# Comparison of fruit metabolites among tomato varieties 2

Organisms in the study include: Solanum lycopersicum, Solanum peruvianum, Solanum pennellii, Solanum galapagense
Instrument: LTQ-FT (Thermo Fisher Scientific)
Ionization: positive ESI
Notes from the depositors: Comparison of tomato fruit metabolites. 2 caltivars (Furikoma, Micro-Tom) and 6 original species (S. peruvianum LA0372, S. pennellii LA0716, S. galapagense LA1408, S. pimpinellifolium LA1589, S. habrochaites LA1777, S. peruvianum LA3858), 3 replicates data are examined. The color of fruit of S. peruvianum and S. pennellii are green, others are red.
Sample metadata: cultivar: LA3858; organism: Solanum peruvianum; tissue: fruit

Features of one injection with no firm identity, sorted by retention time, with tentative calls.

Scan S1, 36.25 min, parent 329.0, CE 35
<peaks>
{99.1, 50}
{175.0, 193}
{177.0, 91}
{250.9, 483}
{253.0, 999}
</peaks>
Likely inorganic or metal-containing ion. A better scan would help confirm this.

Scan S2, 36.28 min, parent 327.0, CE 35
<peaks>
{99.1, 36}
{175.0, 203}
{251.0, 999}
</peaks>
Likely inorganic or metal-containing ion. A better scan would help confirm this.

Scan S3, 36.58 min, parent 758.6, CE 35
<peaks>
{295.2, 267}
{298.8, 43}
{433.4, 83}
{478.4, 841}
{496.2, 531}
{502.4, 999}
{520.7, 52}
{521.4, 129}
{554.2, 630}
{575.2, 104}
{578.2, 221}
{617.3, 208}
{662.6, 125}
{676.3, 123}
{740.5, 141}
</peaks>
Ion formula probably C42H81NO8P+. A better scan would help confirm this.

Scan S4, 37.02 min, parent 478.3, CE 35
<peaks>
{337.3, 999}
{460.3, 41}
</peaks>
Tentatively the lipid LPE 18:2 (C23H44NO7P, [M+H]+). A better scan would help confirm this.

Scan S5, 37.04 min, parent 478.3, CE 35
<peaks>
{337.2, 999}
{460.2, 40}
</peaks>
Ion formula probably C23H45NO7P+. A better scan would help confirm this.

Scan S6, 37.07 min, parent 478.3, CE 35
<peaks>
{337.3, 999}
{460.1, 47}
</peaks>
Tentatively the lipid LPE 18:2 (C23H44NO7P, [M+H]+). A better scan would help confirm this.

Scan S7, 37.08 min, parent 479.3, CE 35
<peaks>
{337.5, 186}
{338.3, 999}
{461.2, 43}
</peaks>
Tentatively the lipid LPE 18:2 (C23H44NO7P, [M+H]+). The selected precursor is its M+1 isotope peak.

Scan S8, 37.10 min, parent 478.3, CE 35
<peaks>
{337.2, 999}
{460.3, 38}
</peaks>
Ion formula probably C23H45NO7P+. A better scan would help confirm this.
